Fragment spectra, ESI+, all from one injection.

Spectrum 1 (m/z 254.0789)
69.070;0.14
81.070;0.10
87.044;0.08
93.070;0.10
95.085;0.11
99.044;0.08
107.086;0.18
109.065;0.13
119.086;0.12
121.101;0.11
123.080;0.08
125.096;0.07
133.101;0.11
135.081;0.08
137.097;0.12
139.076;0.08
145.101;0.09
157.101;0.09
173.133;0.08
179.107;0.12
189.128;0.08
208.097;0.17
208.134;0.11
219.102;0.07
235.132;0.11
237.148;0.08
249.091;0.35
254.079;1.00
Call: Best ion formula, uncertain: C13H13NNaO3+. Another ion of the same compound would help confirm this. It comes off at 3.1 min.

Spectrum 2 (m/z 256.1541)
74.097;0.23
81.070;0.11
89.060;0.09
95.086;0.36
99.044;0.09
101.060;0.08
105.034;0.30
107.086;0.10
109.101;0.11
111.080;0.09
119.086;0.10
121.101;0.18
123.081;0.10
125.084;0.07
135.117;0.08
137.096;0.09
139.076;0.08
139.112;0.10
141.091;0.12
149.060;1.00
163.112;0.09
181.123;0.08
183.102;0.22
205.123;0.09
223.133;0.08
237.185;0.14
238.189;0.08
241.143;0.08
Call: Composition C13H22NO4+; not identified further. Estimated probability 0.99. It comes off at 3.2 min.
Peaks:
  81.070: C6H9+
  89.060: C4H9O2+
  95.086: C7H11+
  99.044: C5H7O2+
  101.060: C5H9O2+
  105.034: C7H5O+
  107.086: C8H11+
  109.101: C8H13+
  111.080: C7H11O+
  119.086: C9H11+
  121.101: C9H13+
  123.081: C8H11O+
  135.117: C10H15+
  137.096: C9H13O+
  139.076: C8H11O2+
  139.112: C9H15O+
  141.091: C8H13O2+
  163.112: C11H15O+
  181.123: C11H17O2+
  183.102: C10H15O3+

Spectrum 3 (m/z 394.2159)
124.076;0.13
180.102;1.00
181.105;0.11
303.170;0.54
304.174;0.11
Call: Candidate ion formulas, none certain: C20H32N3O3S+ 0.77. If right, neutral C20H31N3O3S, [M+H]+. Under C20H32N3O3S+: main product ions: 303.170 C17H23N2O3+, 180.102 C10H14NO2+, 124.076 C7H10NO+. It comes off at 3.0 min.

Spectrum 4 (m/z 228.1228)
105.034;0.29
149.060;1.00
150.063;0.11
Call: [M+NH4]+ of C11H14O4, probably 2-(2-Hydroxyethoxy)ethyl benzoate, O=C(OCCOCCO)c1ccccc1. Estimated probability 0.82. It comes off at 3.2 min.
Candidates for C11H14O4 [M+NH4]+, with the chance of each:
  2-(2-Hydroxyethoxy)ethyl benzoate, O=C(OCCOCCO)c1ccccc1 82%
  none of these 18%
Peaks:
  105.034: C7H5O+ benzoyl
  149.060: C9H9O2+ (piece *CCOC(=O)c1ccccc1)

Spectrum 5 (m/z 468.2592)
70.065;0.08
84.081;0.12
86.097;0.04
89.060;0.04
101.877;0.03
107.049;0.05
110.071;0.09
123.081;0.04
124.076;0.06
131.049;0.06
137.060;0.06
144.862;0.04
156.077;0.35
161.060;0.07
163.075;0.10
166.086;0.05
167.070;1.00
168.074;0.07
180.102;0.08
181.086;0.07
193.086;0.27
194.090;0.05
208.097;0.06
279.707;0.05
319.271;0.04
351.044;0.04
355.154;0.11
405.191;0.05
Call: Best ion formula, uncertain: C24H38NO8+. A better scan would help confirm this. Estimated probability 0.85. It comes off at 3.0 min.
Peaks:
  89.060: C4H9O2+
  107.049: C7H7O+
  123.081: C8H11O+
  131.049: C9H7O+
  137.060: C8H9O2+
  161.060: C10H9O2+
  163.075: C10H11O2+
  166.086: C9H12NO2+
  167.070: C9H11O3+
  180.102: C10H14NO2+
  181.086: C10H13O3+
  193.086: C11H13O3+
  208.097: C11H14NO3+
  355.154: C21H23O5+
  405.191: C22H29O7+

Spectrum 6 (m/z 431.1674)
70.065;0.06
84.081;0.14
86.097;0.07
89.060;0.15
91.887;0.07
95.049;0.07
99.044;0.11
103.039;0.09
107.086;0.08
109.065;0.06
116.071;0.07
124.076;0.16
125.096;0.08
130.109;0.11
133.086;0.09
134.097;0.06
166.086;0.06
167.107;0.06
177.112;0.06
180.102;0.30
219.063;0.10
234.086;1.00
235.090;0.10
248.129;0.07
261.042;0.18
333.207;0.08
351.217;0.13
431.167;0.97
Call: By mass alone: 134.097 C9H12N+, 133.086 C6H13O3+, 125.096 C8H13O+, 124.076 C7H10NO+, 116.071 C5H10NO2+, 109.065 C7H9O+, 107.086 C8H11+, 103.039 C4H7O3+, 99.044 C5H7O2+, 95.049 C6H7O+, 89.060 C4H9O2+, 86.097 C5H12N+, 84.081 C5H10N+, 70.065 C4H8N+. Commonly read as 89.060 (polyethylene glycol unit), though other structures fit. It comes off at 3.1 min.

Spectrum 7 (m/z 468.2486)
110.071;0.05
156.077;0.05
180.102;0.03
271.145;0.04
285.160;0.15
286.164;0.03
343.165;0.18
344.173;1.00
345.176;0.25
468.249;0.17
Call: Best ion formula, uncertain: C26H34N3O5+. A better scan would help confirm this. Estimated probability 0.76. It comes off at 3.2 min.
Peaks:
  110.071: C5H8N3+
  156.077: C6H10N3O2+
  285.160: C17H21N2O2+
  343.165: C19H23N2O4+
  344.173: C19H24N2O4+•
  468.249: precursor

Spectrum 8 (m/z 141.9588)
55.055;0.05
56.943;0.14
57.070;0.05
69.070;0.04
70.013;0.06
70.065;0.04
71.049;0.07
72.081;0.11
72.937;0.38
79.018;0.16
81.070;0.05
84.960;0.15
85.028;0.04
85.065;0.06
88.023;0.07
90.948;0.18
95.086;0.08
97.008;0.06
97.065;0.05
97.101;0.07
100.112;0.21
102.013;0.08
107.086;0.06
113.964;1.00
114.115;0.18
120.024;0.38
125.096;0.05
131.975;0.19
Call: Likely iron adduct ion: FeC3H4NO2+. Estimated probability 0.97. It comes off at 3.1 min.

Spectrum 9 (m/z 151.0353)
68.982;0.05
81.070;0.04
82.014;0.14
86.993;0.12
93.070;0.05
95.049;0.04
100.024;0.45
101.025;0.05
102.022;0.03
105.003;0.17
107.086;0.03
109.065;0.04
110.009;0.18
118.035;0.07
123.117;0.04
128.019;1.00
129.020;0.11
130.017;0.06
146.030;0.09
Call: Likely magnesium adduct ion: MgC5H7N2O2+. Estimated probability 0.79. It comes off at 3.1 min.

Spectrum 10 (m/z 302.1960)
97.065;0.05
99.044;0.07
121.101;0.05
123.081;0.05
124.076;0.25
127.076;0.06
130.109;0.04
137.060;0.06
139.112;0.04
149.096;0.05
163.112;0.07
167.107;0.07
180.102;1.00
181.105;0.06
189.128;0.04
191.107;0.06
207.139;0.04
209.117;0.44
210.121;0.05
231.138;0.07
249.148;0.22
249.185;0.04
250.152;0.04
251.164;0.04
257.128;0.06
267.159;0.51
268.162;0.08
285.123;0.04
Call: Composition C15H28NO5+; not identified further. Estimated probability 0.99. It comes off at 3.0 min.
Peaks:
  97.065: C6H9O+
  99.044: C5H7O2+
  121.101: C9H13+
  123.081: C8H11O+
  127.076: C7H11O2+
  137.060: C8H9O2+
  139.112: C9H15O+
  149.096: C10H13O+
  163.112: C11H15O+
  167.107: C10H15O2+
  189.128: C13H17O+
  191.107: C12H15O2+
  209.117: C12H17O3+
  231.138: C15H19O2+
  249.148: C15H21O3+
  267.159: C15H23O4+

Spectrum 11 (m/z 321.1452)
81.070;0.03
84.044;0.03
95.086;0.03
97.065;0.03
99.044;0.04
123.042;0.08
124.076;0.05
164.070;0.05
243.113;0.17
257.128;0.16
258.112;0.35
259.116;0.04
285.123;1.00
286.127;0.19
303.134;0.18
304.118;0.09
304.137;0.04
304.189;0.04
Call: Ion C16H21N2O5+, likely [M+H]+ of C16H20N2O5; structure open. Estimated probability 0.88. It comes off at 3.0 min.
Peaks:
  124.076: C7H10NO+
  164.070: C9H10NO2+
  243.113: C14H15N2O2+
  257.128: C15H17N2O2+
  258.112: C15H16NO3+
  285.123: C16H17N2O3+
  303.134: C16H19N2O4+
  304.118: C16H18NO5+

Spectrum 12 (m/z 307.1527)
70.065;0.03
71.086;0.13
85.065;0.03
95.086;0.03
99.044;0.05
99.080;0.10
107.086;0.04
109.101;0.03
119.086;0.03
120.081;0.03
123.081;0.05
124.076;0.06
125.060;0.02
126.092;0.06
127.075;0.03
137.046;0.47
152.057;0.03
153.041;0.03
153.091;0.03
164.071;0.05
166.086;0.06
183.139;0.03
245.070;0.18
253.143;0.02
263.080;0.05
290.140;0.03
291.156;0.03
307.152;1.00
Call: Best ion formula, uncertain: C15H24NaO5+. It comes off at 3.0 min.

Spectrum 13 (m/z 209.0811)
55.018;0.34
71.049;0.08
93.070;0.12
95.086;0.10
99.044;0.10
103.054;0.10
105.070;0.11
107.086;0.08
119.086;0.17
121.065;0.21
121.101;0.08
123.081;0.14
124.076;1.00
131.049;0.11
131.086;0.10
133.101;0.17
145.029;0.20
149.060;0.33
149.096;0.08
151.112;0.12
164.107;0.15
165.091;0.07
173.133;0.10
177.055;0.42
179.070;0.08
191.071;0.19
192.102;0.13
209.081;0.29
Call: Composition C11H13O4+; not identified further. Estimated probability 1.00. It comes off at 3.0 min.
Peaks:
  55.018: C3H3O+
  71.049: C4H7O+
  93.070: C7H9+
  95.086: C7H11+
  99.044: C5H7O2+
  103.054: C8H7+
  105.070: C8H9+
  107.086: C8H11+
  119.086: C9H11+
  121.065: C8H9O+
  121.101: C9H13+
  123.081: C8H11O+
  131.049: C9H7O+
  131.086: C10H11+
  145.029: C9H5O2+
  149.060: C9H9O2+
  165.091: C10H13O2+
  177.055: C10H9O3+
  179.070: C10H11O3+
  191.071: C11H11O3+
  209.081: precursor

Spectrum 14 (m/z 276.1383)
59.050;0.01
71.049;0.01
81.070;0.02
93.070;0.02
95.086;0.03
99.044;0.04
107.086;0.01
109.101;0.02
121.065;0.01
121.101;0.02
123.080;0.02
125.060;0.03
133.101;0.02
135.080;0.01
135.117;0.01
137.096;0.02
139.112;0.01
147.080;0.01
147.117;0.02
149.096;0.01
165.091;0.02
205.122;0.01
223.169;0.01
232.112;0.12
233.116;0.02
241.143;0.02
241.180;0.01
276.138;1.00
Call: Best ion formula, uncertain: C19H18NO+. A better scan would help confirm this. Estimated probability 0.73. It comes off at 3.2 min.
Peaks:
  59.050: C3H7O+
  71.049: C4H7O+
  81.070: C6H9+
  93.070: C7H9+
  95.086: C7H11+
  107.086: C8H11+
  121.065: C8H9O+
  121.101: C9H13+
  123.080: C8H11O+
  133.101: C10H13+
  135.080: C9H11O+
  137.096: C9H13O+
  147.080: C10H11O+
  149.096: C10H13O+
  232.112: C17H14N+
  276.138: precursor

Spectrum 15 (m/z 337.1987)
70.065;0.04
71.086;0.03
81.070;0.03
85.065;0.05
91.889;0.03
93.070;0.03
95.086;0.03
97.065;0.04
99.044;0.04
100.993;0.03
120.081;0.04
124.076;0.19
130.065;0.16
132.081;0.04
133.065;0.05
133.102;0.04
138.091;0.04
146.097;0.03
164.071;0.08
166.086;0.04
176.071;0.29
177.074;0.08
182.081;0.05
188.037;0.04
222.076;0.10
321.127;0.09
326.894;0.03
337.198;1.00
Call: By mass alone: 146.097 C10H12N+, 138.091 C8H12NO+, 133.102 C10H13+, 132.081 C9H10N+, 130.065 C9H8N+, 124.076 C7H10NO+, 120.081 C8H10N+, 99.044 C5H7O2+, 97.065 C6H9O+, 95.086 C7H11+, 93.070 C7H9+, 85.065 C5H9O+, 81.070 C6H9+, 71.086 C5H11+, 70.065 C4H8N+. Commonly read as 130.065 (indole methylene), though other structures fit. It comes off at 3.2 min.

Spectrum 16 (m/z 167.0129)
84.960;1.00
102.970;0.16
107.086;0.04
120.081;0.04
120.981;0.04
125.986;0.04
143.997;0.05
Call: Reads as inorganic or metal-containing ion. Estimated probability 0.80. It comes off at 3.1 min.

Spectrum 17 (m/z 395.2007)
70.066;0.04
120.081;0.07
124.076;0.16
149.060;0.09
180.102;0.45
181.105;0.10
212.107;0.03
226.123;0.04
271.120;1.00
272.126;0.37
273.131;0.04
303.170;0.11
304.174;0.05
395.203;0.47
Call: Best ion formula, uncertain: C19H28N3O6+. What was isolated is the M+1 isotope of that ion. Estimated probability 0.57. It comes off at 3.0 min.

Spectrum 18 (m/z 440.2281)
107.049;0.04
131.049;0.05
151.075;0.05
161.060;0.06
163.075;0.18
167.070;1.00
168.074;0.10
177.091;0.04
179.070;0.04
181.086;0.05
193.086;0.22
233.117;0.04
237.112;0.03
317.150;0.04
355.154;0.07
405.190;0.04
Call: Tentatively 5,5'-Dimethoxysecoisolariciresinol, COc1cc(CC(CO)C(CO)Cc2cc(OC)c(O)c(OC)c2)cc(OC)c1O (C22H30O8, [M+NH4]+). Estimated probability 0.54. It comes off at 3.0 min.
Candidates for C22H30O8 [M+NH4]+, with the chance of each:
  5,5'-Dimethoxysecoisolariciresinol, COc1cc(CC(CO)C(CO)Cc2cc(OC)c(O)c(OC)c2)cc(OC)c1O 54%
  none of these 46%
Peaks:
  107.049: C7H7O+
  131.049: C9H7O+
  151.075: C9H11O2+
  161.060: C10H9O2+
  163.075: C10H11O2+
  167.070: C9H11O3+
  181.086: C10H13O3+
  193.086: C11H13O3+
  355.154: C21H23O5+

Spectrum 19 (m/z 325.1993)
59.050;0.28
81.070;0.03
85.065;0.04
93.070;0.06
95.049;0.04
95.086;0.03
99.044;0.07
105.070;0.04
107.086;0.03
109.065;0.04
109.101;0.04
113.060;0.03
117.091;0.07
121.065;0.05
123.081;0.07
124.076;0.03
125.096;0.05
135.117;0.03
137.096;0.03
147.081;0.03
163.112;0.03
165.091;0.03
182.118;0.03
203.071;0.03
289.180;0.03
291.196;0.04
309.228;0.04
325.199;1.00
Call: Best ion formula, uncertain: C16H30NaO5+. Another ion of the same compound would help confirm this. Estimated probability 0.63. It comes off at 3.1 min.
Peaks:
  59.050: C3H7O+
  81.070: C6H9+
  85.065: C5H9O+
  93.070: C7H9+
  95.049: C6H7O+
  95.086: C7H11+
  99.044: C5H7O2+
  105.070: C8H9+
  107.086: C8H11+
  109.065: C7H9O+
  109.101: C8H13+
  113.060: C6H9O2+
  117.091: C6H13O2+
  121.065: C8H9O+
  123.081: C8H11O+
  125.096: C8H13O+
  135.117: C10H15+
  137.096: C9H13O+
  147.081: C10H11O+
  163.112: C11H15O+
  165.091: C10H13O2+
  325.199: precursor
